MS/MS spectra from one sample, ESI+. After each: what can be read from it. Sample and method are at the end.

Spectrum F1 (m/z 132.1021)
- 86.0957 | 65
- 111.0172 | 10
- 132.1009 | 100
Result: [M+H]+ of C6H13NO2; probably Leucine, CC(C)CC(N)C(=O)O or a near isomer. Likely class: Carboxylic acids and derivatives. Elutes at 850 s.
Chance of each structure for C6H13NO2 [M+H]+: 72% Leucine, CC(C)CC(N)C(=O)O | 5% Isoleucine, CCC(C)C(N)C(=O)O | 23% something else
Fragment ions: 86.0957 = C5H12N+ (loss of CH2O2) | 132.1009 = C6H14NO2+ precursor

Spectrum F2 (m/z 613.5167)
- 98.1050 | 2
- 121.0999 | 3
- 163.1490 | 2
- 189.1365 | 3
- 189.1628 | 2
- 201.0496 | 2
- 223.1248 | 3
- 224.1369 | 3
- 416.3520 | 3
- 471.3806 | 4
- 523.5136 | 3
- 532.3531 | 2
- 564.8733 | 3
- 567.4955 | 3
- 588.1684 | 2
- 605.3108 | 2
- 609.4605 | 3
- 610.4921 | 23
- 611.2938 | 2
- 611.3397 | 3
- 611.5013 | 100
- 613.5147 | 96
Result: Ion formula probably C40H69O4+. A better scan would help confirm this. Elutes at 844 s.

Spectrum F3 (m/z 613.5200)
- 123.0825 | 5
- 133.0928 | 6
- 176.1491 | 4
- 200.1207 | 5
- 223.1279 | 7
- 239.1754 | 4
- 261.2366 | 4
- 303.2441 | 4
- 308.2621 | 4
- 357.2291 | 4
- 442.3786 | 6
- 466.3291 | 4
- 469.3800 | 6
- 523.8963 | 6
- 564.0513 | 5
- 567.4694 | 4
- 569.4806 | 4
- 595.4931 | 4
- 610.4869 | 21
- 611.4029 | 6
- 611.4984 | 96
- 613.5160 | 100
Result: Ion formula probably C40H69O4+. A better scan would help confirm this. Elutes at 840 s.

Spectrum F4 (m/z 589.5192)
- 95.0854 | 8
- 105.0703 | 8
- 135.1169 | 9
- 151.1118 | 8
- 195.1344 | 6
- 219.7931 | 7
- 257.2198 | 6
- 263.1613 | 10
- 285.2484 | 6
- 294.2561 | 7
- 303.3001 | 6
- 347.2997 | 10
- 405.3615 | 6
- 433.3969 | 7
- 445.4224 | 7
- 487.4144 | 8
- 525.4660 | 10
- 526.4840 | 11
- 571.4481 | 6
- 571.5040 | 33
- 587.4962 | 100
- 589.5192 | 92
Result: Ion formula probably C38H69O4+. A better scan would help confirm this. Elutes at 856 s.

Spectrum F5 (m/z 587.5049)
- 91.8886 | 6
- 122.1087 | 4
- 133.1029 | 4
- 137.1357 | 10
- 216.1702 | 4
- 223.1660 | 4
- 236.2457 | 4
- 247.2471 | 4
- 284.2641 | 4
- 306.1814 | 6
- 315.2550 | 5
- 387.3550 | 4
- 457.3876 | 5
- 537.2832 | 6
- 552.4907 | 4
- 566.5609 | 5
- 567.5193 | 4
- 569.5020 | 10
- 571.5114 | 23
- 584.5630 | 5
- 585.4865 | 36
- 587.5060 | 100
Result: Ion formula probably C38H67O4+. Elutes at 846 s.

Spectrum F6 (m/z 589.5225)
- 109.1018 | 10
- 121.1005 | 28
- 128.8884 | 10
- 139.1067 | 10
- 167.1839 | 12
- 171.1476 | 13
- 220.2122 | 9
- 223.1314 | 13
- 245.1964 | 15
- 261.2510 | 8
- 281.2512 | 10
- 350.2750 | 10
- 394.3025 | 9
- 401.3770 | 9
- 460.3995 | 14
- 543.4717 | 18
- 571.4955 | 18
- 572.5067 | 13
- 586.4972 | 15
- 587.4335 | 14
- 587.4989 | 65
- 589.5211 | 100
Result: Ion formula probably C38H69O4+. A better scan would help confirm this. Elutes at 854 s.

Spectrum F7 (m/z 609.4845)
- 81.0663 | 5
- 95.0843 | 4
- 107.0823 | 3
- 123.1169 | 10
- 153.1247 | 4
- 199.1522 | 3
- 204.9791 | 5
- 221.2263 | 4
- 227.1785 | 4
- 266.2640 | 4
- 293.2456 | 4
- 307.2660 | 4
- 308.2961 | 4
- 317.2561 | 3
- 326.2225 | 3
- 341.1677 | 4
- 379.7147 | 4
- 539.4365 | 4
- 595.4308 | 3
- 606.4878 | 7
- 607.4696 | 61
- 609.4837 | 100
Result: Ion formula probably C38H66NaO4+. Another ion of the same compound would help confirm this. Elutes at 843 s.

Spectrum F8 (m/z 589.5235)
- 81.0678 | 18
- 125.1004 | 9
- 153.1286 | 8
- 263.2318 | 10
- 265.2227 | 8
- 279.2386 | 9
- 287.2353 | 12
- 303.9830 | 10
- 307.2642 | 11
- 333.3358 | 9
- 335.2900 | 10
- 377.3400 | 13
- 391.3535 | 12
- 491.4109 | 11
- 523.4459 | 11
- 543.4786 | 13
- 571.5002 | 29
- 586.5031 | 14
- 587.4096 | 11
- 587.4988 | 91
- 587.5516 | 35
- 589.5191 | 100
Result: Ion formula probably C38H69O4+. A better scan would help confirm this. Elutes at 850 s.

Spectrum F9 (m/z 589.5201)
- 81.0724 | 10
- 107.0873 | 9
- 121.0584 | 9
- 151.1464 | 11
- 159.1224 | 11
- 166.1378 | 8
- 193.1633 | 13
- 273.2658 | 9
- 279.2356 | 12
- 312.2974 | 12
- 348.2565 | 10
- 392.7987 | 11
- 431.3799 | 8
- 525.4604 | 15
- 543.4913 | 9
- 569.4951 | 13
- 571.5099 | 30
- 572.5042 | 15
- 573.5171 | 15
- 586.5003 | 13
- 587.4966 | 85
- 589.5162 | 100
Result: Ion formula probably C38H69O4+. Elutes at 849 s.

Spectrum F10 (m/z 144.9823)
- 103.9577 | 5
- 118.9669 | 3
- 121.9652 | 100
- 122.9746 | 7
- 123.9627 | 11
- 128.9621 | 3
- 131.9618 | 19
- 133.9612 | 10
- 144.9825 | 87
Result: Likely inorganic or metal-containing ion. Elutes at 858 s.

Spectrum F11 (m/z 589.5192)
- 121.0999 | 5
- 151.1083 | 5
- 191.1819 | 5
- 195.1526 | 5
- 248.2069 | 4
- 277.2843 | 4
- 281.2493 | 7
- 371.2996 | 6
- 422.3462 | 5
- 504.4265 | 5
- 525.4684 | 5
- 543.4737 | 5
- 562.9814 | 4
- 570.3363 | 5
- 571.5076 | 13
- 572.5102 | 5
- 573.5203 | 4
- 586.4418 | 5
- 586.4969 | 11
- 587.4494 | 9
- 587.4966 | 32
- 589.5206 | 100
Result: Ion formula probably C38H69O4+. A better scan would help confirm this. Elutes at 853 s.

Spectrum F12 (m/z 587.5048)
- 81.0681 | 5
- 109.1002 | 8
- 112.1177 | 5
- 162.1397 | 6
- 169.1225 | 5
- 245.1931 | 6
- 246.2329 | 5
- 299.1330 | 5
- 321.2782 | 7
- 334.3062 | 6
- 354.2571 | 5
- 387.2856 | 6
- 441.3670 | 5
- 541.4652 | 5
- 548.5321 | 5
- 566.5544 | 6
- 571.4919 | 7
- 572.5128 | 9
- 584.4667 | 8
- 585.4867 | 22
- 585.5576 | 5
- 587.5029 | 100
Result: Ion formula probably C38H67O4+. Elutes at 846 s.

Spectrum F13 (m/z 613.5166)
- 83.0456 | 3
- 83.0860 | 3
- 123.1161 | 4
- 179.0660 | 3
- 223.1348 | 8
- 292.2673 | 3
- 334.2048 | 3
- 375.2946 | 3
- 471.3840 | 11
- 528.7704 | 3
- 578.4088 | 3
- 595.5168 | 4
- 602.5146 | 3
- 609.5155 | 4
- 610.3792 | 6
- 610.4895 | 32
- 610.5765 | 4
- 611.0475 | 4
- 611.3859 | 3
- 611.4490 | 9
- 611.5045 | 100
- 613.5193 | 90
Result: Ion formula probably C40H69O4+. A better scan would help confirm this. Elutes at 845 s.

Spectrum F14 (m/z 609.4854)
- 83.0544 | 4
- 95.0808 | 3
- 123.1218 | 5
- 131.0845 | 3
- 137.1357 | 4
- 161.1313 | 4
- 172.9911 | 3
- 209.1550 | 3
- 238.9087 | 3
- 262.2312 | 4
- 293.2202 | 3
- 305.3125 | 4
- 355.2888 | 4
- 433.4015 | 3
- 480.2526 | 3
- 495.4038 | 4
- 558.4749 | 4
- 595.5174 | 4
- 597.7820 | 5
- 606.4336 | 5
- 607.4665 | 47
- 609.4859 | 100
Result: Ion formula probably C38H66NaO4+. Another ion of the same compound would help confirm this. Elutes at 840 s.

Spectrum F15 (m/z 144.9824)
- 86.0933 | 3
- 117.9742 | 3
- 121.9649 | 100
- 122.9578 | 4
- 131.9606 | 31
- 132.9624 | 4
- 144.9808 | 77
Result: Likely inorganic or metal-containing ion. Elutes at 858 s.

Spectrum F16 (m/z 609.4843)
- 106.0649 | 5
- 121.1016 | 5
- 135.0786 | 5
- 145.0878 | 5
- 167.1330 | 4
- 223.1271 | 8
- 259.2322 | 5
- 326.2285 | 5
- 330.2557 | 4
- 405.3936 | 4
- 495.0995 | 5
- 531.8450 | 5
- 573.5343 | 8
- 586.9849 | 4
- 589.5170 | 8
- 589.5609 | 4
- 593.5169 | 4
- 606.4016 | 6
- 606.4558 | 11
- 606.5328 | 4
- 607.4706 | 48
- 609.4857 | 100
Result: Ion formula probably C38H66NaO4+. Another ion of the same compound would help confirm this. Elutes at 842 s.

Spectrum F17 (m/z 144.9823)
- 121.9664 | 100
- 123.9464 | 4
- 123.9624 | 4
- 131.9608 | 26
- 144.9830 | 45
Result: Likely inorganic or metal-containing ion. Elutes at 857 s.

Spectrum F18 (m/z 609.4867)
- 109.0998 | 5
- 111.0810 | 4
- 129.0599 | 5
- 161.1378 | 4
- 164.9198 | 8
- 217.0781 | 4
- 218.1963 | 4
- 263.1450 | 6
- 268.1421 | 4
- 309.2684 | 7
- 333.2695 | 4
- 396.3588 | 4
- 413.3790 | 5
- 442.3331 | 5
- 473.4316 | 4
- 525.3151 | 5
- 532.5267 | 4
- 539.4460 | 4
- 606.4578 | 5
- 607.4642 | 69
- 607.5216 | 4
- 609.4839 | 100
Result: Ion formula probably C38H66NaO4+. Another ion of the same compound would help confirm this. Elutes at 847 s.

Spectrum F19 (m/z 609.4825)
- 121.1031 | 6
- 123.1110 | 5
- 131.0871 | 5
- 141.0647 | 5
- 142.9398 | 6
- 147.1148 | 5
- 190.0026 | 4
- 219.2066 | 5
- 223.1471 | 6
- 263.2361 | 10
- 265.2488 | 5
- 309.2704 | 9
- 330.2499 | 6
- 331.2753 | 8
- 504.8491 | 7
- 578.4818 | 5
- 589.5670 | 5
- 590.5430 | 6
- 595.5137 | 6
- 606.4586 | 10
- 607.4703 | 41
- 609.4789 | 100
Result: Small ions: 131.0871 C10H11+. Elutes at 838 s.

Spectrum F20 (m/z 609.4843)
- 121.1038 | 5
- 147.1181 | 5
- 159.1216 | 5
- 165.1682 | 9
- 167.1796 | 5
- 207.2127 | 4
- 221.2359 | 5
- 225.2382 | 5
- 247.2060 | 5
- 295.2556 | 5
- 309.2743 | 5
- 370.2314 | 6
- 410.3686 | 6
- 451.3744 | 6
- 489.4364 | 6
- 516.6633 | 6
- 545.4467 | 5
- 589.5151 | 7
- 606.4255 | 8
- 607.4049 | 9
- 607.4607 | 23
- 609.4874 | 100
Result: Ion formula probably C40H65O4+. A better scan would help confirm this. Elutes at 836 s.

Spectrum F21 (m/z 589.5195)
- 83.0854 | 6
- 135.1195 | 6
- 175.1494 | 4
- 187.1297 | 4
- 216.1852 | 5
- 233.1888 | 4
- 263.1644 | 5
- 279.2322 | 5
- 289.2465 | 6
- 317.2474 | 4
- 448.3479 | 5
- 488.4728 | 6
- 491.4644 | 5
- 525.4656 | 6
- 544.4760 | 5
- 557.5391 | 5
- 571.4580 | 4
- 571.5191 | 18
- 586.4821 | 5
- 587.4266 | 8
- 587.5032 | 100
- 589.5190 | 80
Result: Ion formula probably C38H69O4+. Elutes at 857 s.

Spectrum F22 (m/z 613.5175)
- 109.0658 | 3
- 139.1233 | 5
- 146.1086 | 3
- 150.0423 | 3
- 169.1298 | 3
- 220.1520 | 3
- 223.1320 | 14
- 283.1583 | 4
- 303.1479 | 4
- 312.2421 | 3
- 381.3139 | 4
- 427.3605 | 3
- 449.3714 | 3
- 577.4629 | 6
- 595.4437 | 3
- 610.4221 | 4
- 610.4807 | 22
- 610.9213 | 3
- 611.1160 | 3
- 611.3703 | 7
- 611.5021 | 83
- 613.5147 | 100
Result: Ion formula probably C40H69O4+. A better scan would help confirm this. Elutes at 848 s.

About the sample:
Sample origin: Mus musculus
MS platform: maXis
Preparation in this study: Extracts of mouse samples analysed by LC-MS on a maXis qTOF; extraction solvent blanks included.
This injection: model: MUP-uPA; genotype: Cd8a knockout
Title: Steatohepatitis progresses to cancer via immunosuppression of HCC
